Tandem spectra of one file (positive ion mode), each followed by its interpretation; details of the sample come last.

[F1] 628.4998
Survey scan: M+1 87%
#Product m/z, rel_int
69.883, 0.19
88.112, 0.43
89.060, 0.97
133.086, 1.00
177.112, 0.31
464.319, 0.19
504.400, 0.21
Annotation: Fragments with one fitting formula: 133.086 C6H13O3+, 89.060 C4H9O2+, 88.112 C5H14N+. Commonly read as 133.086 (polyethylene glycol unit), 89.060 (polyethylene glycol unit), though other structures fit. tR 20.4 min. Collision energy 30.

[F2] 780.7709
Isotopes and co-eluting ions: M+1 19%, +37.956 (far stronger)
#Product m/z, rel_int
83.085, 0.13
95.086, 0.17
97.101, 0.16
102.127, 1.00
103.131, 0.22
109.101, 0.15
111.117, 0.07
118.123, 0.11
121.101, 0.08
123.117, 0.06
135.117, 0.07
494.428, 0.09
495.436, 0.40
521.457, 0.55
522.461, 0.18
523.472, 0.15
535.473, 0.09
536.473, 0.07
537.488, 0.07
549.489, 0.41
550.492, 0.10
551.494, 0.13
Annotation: Best ion formula, uncertain: C50H100NO4+. What was isolated is the M+2 isotope of that ion. tR 20.4 min. Collision energy 30.

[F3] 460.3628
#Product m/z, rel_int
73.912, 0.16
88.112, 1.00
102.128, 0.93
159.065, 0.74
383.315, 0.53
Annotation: Best ion formula, uncertain: C25H50NO6+. The spectrum may be mixed. tR 20.4 min. Collision energy 30.
Annotated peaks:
  159.065 C7H11O4+
  383.315 C23H43O4+

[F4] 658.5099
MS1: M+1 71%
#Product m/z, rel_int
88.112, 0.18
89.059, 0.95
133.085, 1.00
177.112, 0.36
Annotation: Best ion formula, uncertain: C33H72NO11+. Class: Organooxygen compounds. tR 20.4 min. Collision energy 30.
Candidates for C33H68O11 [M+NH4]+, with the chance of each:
  C13-Alcohol-10-ethoxylate, CCCCCCCCCCCCCOCCOCCOCCOCCOCCOCCOCCOCCOCCOCCO (16%)
  other (84%)
Annotated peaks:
  89.059 C4H9O2+
  133.085 C6H13O3+
  177.112 C8H17O4+

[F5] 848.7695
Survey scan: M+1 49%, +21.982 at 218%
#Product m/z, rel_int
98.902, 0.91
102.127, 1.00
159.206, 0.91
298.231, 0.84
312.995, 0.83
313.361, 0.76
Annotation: Best ion formula, uncertain: C53H102NO6+. tR 20.4 min. Collision energy 30.

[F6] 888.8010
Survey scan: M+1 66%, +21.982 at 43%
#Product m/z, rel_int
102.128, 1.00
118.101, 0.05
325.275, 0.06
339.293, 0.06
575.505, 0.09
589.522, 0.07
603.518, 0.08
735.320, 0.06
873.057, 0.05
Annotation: The ion is C56H106NO6+. This scan alone may not settle the call. tR 20.4 min. Collision energy 30.

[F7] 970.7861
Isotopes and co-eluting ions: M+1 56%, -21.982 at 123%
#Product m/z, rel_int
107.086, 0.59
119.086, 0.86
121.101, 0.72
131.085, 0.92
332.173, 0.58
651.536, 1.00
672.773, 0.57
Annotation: Best ion formula, uncertain: C63H104NO6+. tR 20.4 min. Collision energy 30.
Annotated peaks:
  107.086 C8H11+
  119.086 C9H11+
  121.101 C9H13+
  131.085 C10H11+
  651.536 C46H69NO+•

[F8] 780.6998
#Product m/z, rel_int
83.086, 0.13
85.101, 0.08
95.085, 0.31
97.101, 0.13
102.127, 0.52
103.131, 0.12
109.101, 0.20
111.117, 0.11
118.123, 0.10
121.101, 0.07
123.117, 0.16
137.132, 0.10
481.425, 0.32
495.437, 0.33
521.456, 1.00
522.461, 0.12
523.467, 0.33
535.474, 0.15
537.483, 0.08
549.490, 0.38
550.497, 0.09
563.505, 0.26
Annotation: Fragments with one fitting formula: 137.132 C10H17+, 123.117 C9H15+, 121.101 C9H13+, 118.123 C6H16NO+, 111.117 C8H15+, 109.101 C8H13+, 102.127 C6H16N+, 97.101 C7H13+, 95.085 C7H11+, 85.101 C6H13+, 83.086 C6H11+. The spectrum may be mixed. tR 20.4 min. Collision energy 30.

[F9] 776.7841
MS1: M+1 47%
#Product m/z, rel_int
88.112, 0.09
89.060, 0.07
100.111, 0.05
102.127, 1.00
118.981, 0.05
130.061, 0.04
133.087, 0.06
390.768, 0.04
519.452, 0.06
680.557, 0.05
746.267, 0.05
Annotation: Fragments with one fitting formula: 102.127 C6H16N+, 88.112 C5H14N+. tR 20.4 min. Collision energy 30.

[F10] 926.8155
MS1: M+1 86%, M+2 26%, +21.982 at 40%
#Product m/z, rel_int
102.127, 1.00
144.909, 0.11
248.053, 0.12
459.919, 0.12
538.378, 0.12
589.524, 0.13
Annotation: Best ion formula, uncertain: C59H108NO6+. tR 20.4 min. Collision energy 30.

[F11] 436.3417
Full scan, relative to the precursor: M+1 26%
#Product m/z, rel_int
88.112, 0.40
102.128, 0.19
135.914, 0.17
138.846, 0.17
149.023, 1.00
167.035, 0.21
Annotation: Best ion formula, uncertain: C26H46NO4+. Class: Benzene and substituted derivatives. tR 20.4 min. Collision energy 30.
Annotated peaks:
  149.023 C8H5O3+

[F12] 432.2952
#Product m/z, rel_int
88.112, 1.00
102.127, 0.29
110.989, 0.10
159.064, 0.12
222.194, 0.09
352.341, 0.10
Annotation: Best ion formula, uncertain: C22H42NO7+. The spectrum may be mixed. tR 20.4 min. Collision energy 30.
Candidates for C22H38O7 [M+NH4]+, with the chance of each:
  Ascorbyl palmitate, CCCCCCCCCCCCCCCC(=O)OCC(O)C1OC(=O)C(O)=C1O (14%)
  other (86%)
Annotated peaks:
  88.112 C5H14N+
  102.127 C6H16N+
  159.064 C7H11O4+

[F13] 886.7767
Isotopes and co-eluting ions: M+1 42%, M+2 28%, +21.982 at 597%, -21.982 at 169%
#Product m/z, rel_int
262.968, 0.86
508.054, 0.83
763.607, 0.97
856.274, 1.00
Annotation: Best ion formula, uncertain: C56H102NO6+. What was isolated is the M+2 isotope of that ion. tR 20.4 min. Collision energy 30.

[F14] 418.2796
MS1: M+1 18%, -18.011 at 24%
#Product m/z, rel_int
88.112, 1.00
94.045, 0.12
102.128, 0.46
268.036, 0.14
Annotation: Best ion formula, uncertain: C21H40NO7+. This scan alone may not settle the call. tR 20.4 min. Collision energy 30.
Annotated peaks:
  88.112 C5H14N+
  102.128 C6H16N+

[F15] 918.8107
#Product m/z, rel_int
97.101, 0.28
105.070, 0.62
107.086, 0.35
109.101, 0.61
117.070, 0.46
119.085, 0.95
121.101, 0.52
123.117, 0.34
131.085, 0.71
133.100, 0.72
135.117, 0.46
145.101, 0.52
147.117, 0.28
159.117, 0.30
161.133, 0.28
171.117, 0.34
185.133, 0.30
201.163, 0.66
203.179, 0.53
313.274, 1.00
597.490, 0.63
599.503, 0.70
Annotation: Best ion formula, uncertain: C57H108NO7+. The spectrum may be mixed. tR 20.4 min. Collision energy 30.
Annotated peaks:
  97.101 C7H13+
  105.070 C8H9+
  107.086 C8H11+
  109.101 C8H13+
  117.070 C9H9+
  119.085 C9H11+
  121.101 C9H13+
  123.117 C9H15+
  131.085 C10H11+
  133.100 C10H13+
  135.117 C10H15+
  145.101 C11H13+
  147.117 C11H15+
  159.117 C12H15+
  161.133 C12H17+
  171.117 C13H15+
  185.133 C14H17+
  201.163 C15H21+
  203.179 C15H23+
  313.274 C19H37O3+

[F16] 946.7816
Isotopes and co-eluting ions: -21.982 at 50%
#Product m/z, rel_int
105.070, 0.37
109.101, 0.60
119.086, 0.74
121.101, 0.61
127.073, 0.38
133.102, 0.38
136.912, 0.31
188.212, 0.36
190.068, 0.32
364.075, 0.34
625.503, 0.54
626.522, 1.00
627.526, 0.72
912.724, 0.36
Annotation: Best ion formula, uncertain: C59H105NNaO6+. Another ion of the same compound would help confirm this. tR 20.4 min. Collision energy 30.
Annotated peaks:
  105.070 C8H9+
  109.101 C8H13+
  119.086 C9H11+
  121.101 C9H13+
  127.073 C5H12NaO2+
  133.102 C10H13+
  190.068 C5H13NNaO5+
  626.522 C39H71NaO4+•

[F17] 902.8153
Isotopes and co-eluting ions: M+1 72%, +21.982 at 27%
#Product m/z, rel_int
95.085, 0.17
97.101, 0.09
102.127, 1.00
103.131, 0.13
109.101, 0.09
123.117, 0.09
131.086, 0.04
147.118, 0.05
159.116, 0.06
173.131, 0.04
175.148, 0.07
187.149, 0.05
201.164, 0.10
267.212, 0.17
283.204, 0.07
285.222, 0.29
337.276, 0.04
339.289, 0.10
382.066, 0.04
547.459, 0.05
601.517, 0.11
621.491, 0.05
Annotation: Best ion formula, uncertain: C57H108NO6+. tR 20.4 min. Collision energy 30.
Annotated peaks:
  95.085 C7H11+
  97.101 C7H13+
  109.101 C8H13+
  123.117 C9H15+
  131.086 C10H11+
  159.116 C12H15+
  173.131 C13H17+
  175.148 C13H19+
  187.149 C14H19+
  201.164 C15H21+
  339.289 C21H39O3+
  601.517 C39H69O4+

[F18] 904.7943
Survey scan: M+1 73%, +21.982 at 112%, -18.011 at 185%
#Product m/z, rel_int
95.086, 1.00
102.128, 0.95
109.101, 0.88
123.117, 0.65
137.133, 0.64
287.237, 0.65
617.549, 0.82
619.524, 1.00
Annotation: The ion is C56H106NO7+. Class: Glycerolipids. This scan alone may not settle the call. tR 20.4 min. Collision energy 30.
Annotated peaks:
  95.086 C7H11+
  109.101 C8H13+
  123.117 C9H15+
  137.133 C10H17+
  287.237 C20H31O+
  617.549 C40H73O4+

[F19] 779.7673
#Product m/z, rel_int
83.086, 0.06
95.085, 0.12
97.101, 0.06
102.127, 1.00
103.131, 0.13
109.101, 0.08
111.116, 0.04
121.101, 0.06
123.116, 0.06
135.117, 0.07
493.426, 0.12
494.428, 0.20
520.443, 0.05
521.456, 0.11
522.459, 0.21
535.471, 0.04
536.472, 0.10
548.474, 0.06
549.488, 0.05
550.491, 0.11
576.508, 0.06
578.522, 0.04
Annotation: Best ion formula, uncertain: C50H100NO4+. What was isolated is the M+1 isotope of that ion. The spectrum may be mixed. tR 20.4 min. Collision energy 30.

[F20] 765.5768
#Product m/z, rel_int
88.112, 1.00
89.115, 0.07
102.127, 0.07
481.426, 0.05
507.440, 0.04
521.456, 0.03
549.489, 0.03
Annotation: Fragments with one fitting formula: 102.127 C6H16N+, 88.112 C5H14N+. The spectrum may be mixed. tR 20.4 min. Collision energy 30.

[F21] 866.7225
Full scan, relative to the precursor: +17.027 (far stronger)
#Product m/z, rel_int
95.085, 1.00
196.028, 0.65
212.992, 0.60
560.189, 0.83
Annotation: Best ion formula, uncertain: C53H97NNaO6+. Another ion of the same compound would help confirm this. tR 20.4 min. Collision energy 30.
Annotated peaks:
  95.085 C7H11+

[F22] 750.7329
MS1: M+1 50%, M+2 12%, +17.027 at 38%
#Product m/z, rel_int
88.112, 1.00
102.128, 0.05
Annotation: Best ion formula, uncertain: C48H96NO4+. tR 20.4 min. Collision energy 30.

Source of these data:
Source: Caenorhabditis elegans
MS platform: Thermo Orbitrap ID-X Tribrid
Run details: material: whole worms (day 1 adults); method: positive mode lipidomics, C18; genotype: osm-8(dr170) ptr-23(dr180) double mutant; medium: NGM plates with OP50, 51 mM NaCl; time: day 1 adult; sample source: C.Elegans tissue
Study: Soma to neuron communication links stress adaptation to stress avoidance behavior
